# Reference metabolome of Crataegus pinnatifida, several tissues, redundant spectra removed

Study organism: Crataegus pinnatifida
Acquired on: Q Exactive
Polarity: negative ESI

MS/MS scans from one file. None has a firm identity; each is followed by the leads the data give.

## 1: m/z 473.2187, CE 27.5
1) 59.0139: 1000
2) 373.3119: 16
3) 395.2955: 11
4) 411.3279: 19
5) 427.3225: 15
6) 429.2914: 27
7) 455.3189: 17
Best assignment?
Fragments with one fitting formula: 59.0139 C2H3O2-. Formula candidates: C26H33O8-, score 0.36.

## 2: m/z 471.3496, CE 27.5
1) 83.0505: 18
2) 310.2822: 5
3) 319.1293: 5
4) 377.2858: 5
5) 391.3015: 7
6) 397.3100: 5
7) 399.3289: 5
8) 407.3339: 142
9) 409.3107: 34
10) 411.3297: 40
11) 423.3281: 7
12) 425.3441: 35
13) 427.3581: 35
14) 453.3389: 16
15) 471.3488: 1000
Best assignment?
Composition C30H47O4-; not identified further.

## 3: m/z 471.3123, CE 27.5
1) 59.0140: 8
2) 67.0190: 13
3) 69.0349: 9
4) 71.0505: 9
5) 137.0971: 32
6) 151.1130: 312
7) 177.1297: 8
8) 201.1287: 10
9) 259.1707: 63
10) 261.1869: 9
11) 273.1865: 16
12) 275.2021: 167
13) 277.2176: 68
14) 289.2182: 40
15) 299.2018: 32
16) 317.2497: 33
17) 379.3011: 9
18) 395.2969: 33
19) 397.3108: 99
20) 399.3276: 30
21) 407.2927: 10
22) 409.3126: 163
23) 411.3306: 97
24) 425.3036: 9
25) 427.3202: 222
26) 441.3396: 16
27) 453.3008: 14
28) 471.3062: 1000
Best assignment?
Fragments with one fitting formula: 151.1130 C10H15O-, 137.0971 C9H13O-.

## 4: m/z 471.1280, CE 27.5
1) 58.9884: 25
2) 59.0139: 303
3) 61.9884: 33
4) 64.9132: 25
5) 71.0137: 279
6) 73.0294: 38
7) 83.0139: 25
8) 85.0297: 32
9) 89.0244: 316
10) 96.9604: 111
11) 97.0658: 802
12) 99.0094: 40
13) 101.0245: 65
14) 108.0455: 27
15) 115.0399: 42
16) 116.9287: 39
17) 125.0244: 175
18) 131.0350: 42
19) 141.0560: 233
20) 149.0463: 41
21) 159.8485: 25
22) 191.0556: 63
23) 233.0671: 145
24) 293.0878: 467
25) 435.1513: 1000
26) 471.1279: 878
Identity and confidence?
Mass differences fit HCl to 435.1513. Fragments with one fitting formula: 141.0560 C7H9O3-, 125.0244 C6H5O3-, 101.0245 C4H5O3-, 97.0658 C6H9O-, 89.0244 C3H5O3-, 71.0137 C3H3O2-, 59.0139 C2H3O2-. Commonly read as 89.0244 (lactate), though other structures fit.

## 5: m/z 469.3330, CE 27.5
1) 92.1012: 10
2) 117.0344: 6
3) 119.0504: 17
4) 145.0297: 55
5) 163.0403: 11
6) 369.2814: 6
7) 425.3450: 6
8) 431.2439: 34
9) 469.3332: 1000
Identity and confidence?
Ion formula probably C30H45O4-. Estimated probability 0.84.
Annotated peaks: m/z 117.0344 C8H5O-; m/z 119.0504 C8H7O-; m/z 145.0297 C9H5O2-; m/z 163.0403 C9H7O3-; m/z 369.2814 C25H37O2- loss of C5H8O2; m/z 469.3332 precursor

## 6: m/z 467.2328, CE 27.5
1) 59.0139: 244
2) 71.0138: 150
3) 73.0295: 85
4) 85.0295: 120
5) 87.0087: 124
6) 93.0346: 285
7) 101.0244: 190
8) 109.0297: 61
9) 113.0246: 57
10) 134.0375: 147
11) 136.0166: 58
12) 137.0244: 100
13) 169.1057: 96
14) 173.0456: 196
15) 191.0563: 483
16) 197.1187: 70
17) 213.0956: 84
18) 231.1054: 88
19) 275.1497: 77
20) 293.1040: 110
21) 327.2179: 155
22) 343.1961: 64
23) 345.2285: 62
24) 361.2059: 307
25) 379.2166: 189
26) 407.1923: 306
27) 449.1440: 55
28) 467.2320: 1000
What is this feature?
Fragments with one fitting formula: 173.0456 C7H9O5-, 113.0246 C5H5O3-, 109.0297 C6H5O2-, 101.0244 C4H5O3-, 93.0346 C6H5O-, 87.0087 C3H3O3-, 85.0295 C4H5O2-, 73.0295 C3H5O2-, 71.0138 C3H3O2-, 59.0139 C2H3O2-. Commonly read as 93.0346 (phenolate), though other structures fit.

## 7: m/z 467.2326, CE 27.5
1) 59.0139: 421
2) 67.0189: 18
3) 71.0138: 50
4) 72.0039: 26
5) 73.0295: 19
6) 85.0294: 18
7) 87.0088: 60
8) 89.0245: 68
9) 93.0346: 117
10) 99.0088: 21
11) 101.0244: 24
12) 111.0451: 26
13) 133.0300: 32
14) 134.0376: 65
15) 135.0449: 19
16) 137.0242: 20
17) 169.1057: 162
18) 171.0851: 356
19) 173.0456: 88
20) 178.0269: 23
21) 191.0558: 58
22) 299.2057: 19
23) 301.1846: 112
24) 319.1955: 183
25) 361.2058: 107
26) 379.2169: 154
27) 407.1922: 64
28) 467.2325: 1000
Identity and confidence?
Fragments with one fitting formula: 173.0456 C7H9O5-, 111.0451 C6H7O2-, 101.0244 C4H5O3-, 93.0346 C6H5O-, 89.0245 C3H5O3-, 87.0088 C3H3O3-, 71.0138 C3H3O2-, 59.0139 C2H3O2-. Commonly read as 93.0346 (phenolate), 89.0245 (lactate), though other structures fit. Formula candidates: C21H39O9S-, score 0.39.

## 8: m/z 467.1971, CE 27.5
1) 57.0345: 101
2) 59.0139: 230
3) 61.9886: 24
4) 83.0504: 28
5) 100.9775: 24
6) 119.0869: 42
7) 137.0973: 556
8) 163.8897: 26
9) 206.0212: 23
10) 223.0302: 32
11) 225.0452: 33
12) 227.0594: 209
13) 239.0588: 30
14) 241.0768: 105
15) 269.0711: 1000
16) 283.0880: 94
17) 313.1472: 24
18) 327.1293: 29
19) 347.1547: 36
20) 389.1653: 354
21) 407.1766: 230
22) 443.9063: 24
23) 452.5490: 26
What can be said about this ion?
Likely metal adduct ion. Estimated probability 0.53.

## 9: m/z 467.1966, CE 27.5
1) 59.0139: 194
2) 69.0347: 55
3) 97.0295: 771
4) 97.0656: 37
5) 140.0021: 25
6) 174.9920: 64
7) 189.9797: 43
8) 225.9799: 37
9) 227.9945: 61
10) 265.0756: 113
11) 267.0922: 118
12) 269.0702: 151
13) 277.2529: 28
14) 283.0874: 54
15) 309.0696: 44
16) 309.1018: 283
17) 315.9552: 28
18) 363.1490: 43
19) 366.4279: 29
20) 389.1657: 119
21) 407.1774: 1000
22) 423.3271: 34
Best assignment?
Fragments with one fitting formula: 97.0295 C5H5O2-, 69.0347 C4H5O-, 59.0139 C2H3O2-.

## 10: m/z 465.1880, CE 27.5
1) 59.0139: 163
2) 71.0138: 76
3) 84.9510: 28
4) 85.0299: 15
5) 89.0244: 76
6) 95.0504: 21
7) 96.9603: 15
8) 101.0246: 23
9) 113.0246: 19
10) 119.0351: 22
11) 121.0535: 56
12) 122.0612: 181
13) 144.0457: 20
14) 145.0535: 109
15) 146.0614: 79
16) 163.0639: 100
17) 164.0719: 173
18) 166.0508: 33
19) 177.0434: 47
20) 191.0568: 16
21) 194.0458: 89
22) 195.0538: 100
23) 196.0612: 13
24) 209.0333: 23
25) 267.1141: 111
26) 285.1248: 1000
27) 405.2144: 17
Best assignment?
Mass differences fit C6H12O6 to 285.1248. Formula candidates: C22H29N2O9-, score 0.59. If right, neutral C22H30N2O9, [M-H]-. Assuming C22H29N2O9-: peaks explained: 285.1248 C16H17N2O3-, 267.1141 C16H15N2O2-, 194.0458 C9H8NO4-, 164.0719 C9H10NO2-, 146.0614 C9H8NO-, 122.0612 C7H8NO-, 89.0244 C3H5O3-, 71.0138 C3H3O2-, 59.0139 C2H3O2-.

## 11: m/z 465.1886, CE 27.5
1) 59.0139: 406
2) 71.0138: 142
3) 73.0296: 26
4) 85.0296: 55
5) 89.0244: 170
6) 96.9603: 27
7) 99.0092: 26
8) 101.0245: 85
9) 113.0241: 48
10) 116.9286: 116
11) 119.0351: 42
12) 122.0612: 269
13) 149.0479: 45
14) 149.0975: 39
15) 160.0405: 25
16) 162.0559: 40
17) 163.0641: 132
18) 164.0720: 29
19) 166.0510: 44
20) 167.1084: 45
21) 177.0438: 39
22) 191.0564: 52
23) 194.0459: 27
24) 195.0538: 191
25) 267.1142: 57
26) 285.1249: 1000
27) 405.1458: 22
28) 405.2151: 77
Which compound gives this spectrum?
Mass differences fit C6H12O6 to 285.1249. Fragments with one fitting formula: 122.0612 C7H8NO-, 101.0245 C4H5O3-, 89.0244 C3H5O3-, 85.0296 C4H5O2-, 71.0138 C3H3O2-, 59.0139 C2H3O2-. Commonly read as 89.0244 (lactate), though other structures fit. Formula candidates: C22H29N2O9-, score 0.15.

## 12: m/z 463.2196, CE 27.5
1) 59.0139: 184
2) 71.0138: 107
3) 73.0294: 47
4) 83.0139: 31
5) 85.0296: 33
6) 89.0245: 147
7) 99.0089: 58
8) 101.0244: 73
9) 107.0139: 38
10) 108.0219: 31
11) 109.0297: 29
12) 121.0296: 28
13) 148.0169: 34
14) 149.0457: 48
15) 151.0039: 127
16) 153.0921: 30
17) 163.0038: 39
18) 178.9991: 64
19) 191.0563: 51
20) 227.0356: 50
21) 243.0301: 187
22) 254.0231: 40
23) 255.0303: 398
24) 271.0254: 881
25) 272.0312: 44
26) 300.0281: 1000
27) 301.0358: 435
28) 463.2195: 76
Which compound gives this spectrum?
Fragments with one fitting formula: 101.0244 C4H5O3-, 99.0089 C4H3O3-, 89.0245 C3H5O3-, 71.0138 C3H3O2-, 59.0139 C2H3O2-.

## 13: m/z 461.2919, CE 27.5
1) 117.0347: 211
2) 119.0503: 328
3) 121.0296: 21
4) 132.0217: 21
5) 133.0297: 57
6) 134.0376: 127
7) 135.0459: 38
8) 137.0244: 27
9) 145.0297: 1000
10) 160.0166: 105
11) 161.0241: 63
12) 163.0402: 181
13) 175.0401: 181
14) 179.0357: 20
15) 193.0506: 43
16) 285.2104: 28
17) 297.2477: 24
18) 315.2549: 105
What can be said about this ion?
Ion formula probably C27H41O6-. Estimated probability 0.51.
Annotated peaks: m/z 117.0347 C8H5O-; m/z 119.0503 C8H7O-; m/z 133.0297 C8H5O2-; m/z 134.0376 C8H6O2-•; m/z 145.0297 C9H5O2-; m/z 161.0241 C9H5O3-; m/z 163.0402 C9H7O3-; m/z 175.0401 C10H7O3-; m/z 193.0506 C10H9O4-; m/z 315.2549 C18H35O4- loss of C9H6O2

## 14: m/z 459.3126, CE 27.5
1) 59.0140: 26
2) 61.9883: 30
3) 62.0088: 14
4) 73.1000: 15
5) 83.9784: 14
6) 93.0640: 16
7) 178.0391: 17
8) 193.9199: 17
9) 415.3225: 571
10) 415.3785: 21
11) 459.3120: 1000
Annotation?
Mass differences fit CO2 to 415.3225. Formula candidates: C28H43O5-, score 0.13.

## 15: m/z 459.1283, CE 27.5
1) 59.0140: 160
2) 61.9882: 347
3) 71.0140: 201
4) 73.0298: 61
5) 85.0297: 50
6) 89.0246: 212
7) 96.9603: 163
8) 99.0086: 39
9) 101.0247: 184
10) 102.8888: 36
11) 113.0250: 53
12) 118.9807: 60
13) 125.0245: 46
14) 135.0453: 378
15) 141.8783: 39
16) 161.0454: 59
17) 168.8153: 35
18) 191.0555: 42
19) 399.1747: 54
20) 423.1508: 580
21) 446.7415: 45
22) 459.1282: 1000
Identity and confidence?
Fragments with one fitting formula: 125.0245 C6H5O3-, 113.0250 C5H5O3-, 101.0247 C4H5O3-, 99.0086 C4H3O3-, 89.0246 C3H5O3-, 85.0297 C4H5O2-, 73.0298 C3H5O2-, 71.0140 C3H3O2-, 59.0140 C2H3O2-. Commonly read as 89.0246 (lactate), though other structures fit.

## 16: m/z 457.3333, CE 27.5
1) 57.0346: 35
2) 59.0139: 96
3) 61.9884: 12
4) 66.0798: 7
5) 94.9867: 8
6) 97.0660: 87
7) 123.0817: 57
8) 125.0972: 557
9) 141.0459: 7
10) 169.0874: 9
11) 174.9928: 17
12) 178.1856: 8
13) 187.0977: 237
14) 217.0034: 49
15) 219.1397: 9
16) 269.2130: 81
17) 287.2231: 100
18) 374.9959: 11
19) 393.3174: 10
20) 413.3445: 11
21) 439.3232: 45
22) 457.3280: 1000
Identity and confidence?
Formula candidates: C29H45O4-, score 0.85. Assuming C29H45O4-: main product ions: 439.3232 C29H43O3-, 287.2231 C16H31O4-, 269.2130 C16H29O3-, 187.0977 C9H15O4-, 125.0972 C8H13O-, 123.0817 C8H11O-, 97.0660 C6H9O-, 59.0139 C2H3O2-, 57.0346 C3H5O-.

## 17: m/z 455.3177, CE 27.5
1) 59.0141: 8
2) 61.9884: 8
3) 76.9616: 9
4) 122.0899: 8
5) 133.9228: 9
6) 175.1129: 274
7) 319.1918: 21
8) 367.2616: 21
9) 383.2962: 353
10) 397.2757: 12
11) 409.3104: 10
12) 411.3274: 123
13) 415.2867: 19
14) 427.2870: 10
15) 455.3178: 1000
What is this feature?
Mass differences fit CO2 to 411.3274. Formula candidates: C29H43O4-, score 0.70. Assuming C29H43O4-: peaks explained: 415.2867 C26H39O4-, 411.3274 C28H43O2-, 383.2962 C26H39O2-, 319.1918 C19H27O4-, 175.1129 C12H15O-.

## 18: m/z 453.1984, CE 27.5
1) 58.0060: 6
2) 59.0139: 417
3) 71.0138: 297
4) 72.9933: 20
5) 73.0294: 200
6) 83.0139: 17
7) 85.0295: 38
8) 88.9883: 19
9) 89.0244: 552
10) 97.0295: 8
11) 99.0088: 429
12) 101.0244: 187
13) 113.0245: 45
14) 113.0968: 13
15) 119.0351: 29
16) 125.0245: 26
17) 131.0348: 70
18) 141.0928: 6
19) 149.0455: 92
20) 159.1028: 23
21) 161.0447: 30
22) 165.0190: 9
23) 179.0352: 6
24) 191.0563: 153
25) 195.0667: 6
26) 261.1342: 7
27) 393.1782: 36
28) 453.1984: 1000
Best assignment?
Formula candidates: C19H33O12-, score 0.68; C20H29N4O8-, score 0.22; C20H37O7S2-, score 0.09. If right, neutral C18H32O10, [M+HCOO]-. Assuming C19H33O12-: fragments: 393.1782 C17H29O10-, 191.0563 C7H11O6-, 161.0447 C6H9O5-, 159.1028 C8H15O3-, 149.0455 C5H9O5-, 131.0348 C5H7O4-, 125.0245 C6H5O3-, 119.0351 C4H7O4-, 113.0245 C5H5O3-, 101.0244 C4H5O3-, 99.0088 C4H3O3-, 89.0244 C3H5O3-, 85.0295 C4H5O2-, 73.0294 C3H5O2-, 71.0138 C3H3O2-, 59.0139 C2H3O2-.

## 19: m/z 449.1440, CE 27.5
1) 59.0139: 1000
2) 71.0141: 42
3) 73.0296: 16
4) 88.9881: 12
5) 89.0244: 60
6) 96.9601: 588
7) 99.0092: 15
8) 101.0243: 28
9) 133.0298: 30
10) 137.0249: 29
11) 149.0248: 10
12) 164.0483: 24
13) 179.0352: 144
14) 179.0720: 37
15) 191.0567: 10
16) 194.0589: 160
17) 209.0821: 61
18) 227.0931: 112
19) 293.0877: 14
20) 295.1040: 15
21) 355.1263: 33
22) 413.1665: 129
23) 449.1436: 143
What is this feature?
Fragments with one fitting formula: 89.0244 C3H5O3-, 59.0139 C2H3O2-.
